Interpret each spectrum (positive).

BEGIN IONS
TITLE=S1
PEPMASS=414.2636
93.069 15 C7H9+
105.069 11 C8H9+
107.085 13 C8H11+
119.085 14 C9H11+
121.100 19 C9H13+
126.054 14 C6H8NO2+
135.115 13 C10H15+
140.033 50 C6H6NO3+
144.065 21 C6H10NO3+
145.101 15 C11H13+
147.116 16 C11H15+
152.033 18 C7H6NO3+
156.065 15 C7H10NO3+
159.116 22 C12H15+
161.132 14 C12H17+
170.045 77 C7H8NO4+
170.081 12 C8H12NO3+
173.132 19 C13H17+
175.147 14 C13H19+
177.164 15 C13H21+
188.055 100
196.096 43 C10H14NO3+
200.092 21 C9H14NO4+
215.179 61 C16H23+
229.195 10 C17H25+
346.202 19 C20H28NO4+ loss of C5H8
396.255 24 C25H34NO3+ loss of H2O
414.264 31 C25H36NO4+ precursor
END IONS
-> Likely formula C25H35NO4 ([M+H]+, ion C25H36NO4+). It comes off at 357 s.
Candidates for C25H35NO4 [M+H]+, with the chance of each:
- Phomasetin, CC=CC=CC1C(C)=CC2CC(C)CCC2C1(C)C(O)=C1C(=O)C(CO)N(C)C1=O 0.48
- Coniosetin, CC=CC=CC1C(C)=CC2CC(C)CCC2C1(C)C(O)=C1C(=O)C(C(C)O)N=C1O 0.16
- none of these 0.36

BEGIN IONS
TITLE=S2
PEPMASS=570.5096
122.096 11 C8H12N+
123.041 26
137.057 18
181.083 20
193.085 12 C11H13O3+
195.100 15 C11H15O3+
197.077 13
209.080 16
237.109 14
245.227 14 C18H29+
250.250 14 C17H32N+
255.122 19
262.253 94 C18H32N+
263.254 28
267.120 11
272.258 23 C16H34NO2+
280.263 100 C18H34NO+
281.268 21
295.152 15
298.274 61 C18H36NO2+
299.277 14
311.146 14
313.161 14
329.156 18
534.490 37 C34H64NO3+ loss of 2 H2O
535.496 12
552.500 98 C34H66NO4+ loss of H2O
553.502 37
END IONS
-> Likely formula C34H67NO5 ([M+H]+, ion C34H68NO5+). It comes off at 437 s.

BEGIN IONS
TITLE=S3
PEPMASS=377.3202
69.070 25 C5H9+
81.069 27 C6H9+
83.085 29 C6H11+
95.084 22 C7H11+
107.085 21 C8H11+
109.101 18 C8H13+
123.117 20 C9H15+
133.098 13
143.085 15 C11H11+
145.101 19 C11H13+
155.085 44 C12H11+
157.099 37 C12H13+
169.099 16
171.117 25 C13H15+
183.117 58 C14H15+
197.131 25 C15H17+
199.148 33 C15H19+
211.148 29 C16H19+
213.161 17
225.162 40 C17H21+
226.168 14
237.163 48 C18H21+
239.177 16 C18H23+
251.179 89 C19H23+
252.186 100
253.192 35
319.215 15
377.319 49 C28H41+ precursor
END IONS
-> Ion formula probably C28H41+. It comes off at 493 s.
Candidates, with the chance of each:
- CC(C)C(C)C=CC(C)C1CC=C2C3=C(CCC21C)C1(C)CCC(O)CC1=CC3 as [M+H-H2O]+ 0.08
- CC(C)C(C)C=CC(C)C1CCC2C3=CC=C4C=CCCC4(C)C3=CCC21C as [M+H]+ 0.07
- none of these 0.85

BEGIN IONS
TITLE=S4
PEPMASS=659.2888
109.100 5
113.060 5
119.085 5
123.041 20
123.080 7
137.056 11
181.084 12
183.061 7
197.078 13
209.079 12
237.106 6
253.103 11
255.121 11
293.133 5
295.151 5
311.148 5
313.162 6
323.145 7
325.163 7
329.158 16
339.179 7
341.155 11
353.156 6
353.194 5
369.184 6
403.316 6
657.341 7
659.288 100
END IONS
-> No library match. No formula scored well. Fragments with one fitting formula: 119.085 C9H11+, 113.060 C6H9O2+. It comes off at 366 s.

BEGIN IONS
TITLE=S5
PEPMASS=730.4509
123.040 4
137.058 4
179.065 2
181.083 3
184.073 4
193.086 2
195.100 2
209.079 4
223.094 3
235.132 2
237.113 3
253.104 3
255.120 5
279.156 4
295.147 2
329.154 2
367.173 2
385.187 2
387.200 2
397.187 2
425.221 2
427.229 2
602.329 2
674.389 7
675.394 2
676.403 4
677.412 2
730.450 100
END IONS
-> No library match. Ranked ion formulas (unconfirmed): C39H65NNaO10+ 0.10. Precursor loses C4H8 to 674.389. It comes off at 400 s.

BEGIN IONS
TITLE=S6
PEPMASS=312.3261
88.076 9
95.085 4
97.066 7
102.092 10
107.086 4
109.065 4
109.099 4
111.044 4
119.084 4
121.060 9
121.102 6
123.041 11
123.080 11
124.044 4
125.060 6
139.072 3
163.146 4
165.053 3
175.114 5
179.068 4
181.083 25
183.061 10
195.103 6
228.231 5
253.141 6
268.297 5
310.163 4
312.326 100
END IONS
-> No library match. No formula scored well. Fragments with one fitting formula: 107.086 C8H11+, 88.076 C4H10NO+. It comes off at 408 s.

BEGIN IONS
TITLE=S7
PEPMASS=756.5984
123.040 7
137.057 10
181.083 7
197.077 10
209.080 6 C11H13O4+
223.095 8 C12H15O4+
236.149 17 C10H22NO5+
237.110 8 C13H17O4+
255.119 12
259.240 16 C19H31+
260.245 6
276.269 100 C19H34N+
277.272 19
294.277 11 C19H36NO+
300.289 16 C18H38NO2+
311.149 6 C16H23O6+
366.336 7 C23H44NO2+
369.189 7 C19H29O7+
385.188 7
396.350 16
498.380 61 C28H52NO6+
499.379 8
558.525 32 C37H68NO2+
559.527 13
560.536 10 C37H70NO2+
576.537 17 C37H70NO3+
577.537 8 C41H69O+
738.587 8 C43H80NO8+ loss of H2O
END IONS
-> Likely formula C43H81NO9 ([M+H]+, ion C43H82NO9+). Class: Sphingolipids. It comes off at 458 s.

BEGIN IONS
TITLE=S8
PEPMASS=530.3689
109.063 13 C7H9O+
122.096 13
123.040 24
123.080 15
135.080 18 C9H11O+
151.073 15
153.054 18 C8H9O3+
161.058 30 C10H9O2+
163.076 49 C10H11O2+
179.069 39 C10H11O3+
181.049 100 C9H9O4+
181.084 32 C10H13O3+
182.052 14
189.056 13
195.100 12 C11H15O3+
207.065 79 C11H11O4+
209.080 52 C11H13O4+
225.074 56 C11H13O5+
235.059 60 C12H11O5+
253.070 66 C12H13O6+
254.075 16
255.122 13 C13H19O5+
263.128 26 C15H19O4+
267.120 17 C14H19O5+
281.138 13 C15H21O5+
309.132 19
363.173 12
479.263 21
END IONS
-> Likely formula C28H48O8 ([M+NH4]+, ion C28H52NO8+). It comes off at 383 s.

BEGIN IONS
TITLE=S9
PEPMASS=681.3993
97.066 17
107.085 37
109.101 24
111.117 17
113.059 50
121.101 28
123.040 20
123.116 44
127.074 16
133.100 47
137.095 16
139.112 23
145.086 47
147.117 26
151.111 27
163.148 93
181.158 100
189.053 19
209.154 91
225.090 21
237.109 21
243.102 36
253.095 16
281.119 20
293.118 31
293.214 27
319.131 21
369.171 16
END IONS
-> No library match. No formula scored well. Fragments with one fitting formula: 163.148 C12H19+, 147.117 C11H15+, 121.101 C9H13+, 111.117 C8H15+, 109.101 C8H13+, 97.066 C6H9O+. It comes off at 363 s.

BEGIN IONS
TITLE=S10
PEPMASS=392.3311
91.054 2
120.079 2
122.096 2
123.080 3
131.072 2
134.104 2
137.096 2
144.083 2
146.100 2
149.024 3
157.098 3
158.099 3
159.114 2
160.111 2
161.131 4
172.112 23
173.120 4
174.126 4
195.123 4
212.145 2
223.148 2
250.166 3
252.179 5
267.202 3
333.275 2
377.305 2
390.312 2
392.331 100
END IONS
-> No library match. No formula scored well. Fragments with one fitting formula: 172.112 C12H14N+, 160.111 C11H14N+, 122.096 C8H12N+, 91.054 C7H7+. It comes off at 349 s.

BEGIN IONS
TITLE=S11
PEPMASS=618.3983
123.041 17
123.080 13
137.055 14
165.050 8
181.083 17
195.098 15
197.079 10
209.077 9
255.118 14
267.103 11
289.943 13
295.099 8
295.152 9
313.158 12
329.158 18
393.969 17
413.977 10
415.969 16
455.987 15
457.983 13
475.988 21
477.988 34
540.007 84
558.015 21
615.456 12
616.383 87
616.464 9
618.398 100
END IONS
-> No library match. No formula scored well. It comes off at 385 s.

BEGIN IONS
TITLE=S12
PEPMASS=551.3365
93.070 19 C7H9+
95.084 18 C7H11+
107.085 24 C8H11+
109.101 48 C8H13+
119.085 27 C9H11+
121.101 25 C9H13+
123.117 20 C9H15+
133.101 29 C10H13+
135.116 39 C10H15+
137.096 25 C9H13O+
143.085 22 C11H11+
145.101 19 C11H13+
153.127 42 C10H17O+
157.101 21 C12H13+
171.117 19 C13H15+
177.164 33 C13H21+
189.054 39 C11H9O3+
197.096 18 C14H13O+
199.111 32 C14H15O+
223.168 22 C14H23O2+
225.091 100 C15H13O2+
226.095 17
243.101 87 C15H15O3+
245.117 64 C15H17O3+
253.086 17 C16H13O3+
307.228 17 C19H31O3+
321.149 17 C21H21O3+
551.336 35 C34H47O6+ precursor
END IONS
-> Likely formula C34H46O6 ([M+H]+, ion C34H47O6+). It comes off at 373 s.

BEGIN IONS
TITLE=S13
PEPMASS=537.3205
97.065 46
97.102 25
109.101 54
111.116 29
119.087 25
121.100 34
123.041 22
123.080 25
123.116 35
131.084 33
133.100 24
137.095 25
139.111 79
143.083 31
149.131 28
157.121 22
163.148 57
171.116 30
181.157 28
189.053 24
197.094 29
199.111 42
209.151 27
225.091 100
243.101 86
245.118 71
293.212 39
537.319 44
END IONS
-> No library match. No formula scored well. Fragments with one fitting formula: 163.148 C12H19+, 111.116 C8H15+, 109.101 C8H13+, 97.102 C7H13+, 97.065 C6H9O+. It comes off at 363 s.

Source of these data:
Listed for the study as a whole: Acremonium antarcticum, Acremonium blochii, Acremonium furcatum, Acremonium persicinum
Mass spectrometer: impact HD
Preparation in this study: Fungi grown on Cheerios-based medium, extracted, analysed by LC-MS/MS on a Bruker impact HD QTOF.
Medium: Cheerios-based medium
Method: LC-MS/MS, Bruker impact HD
Data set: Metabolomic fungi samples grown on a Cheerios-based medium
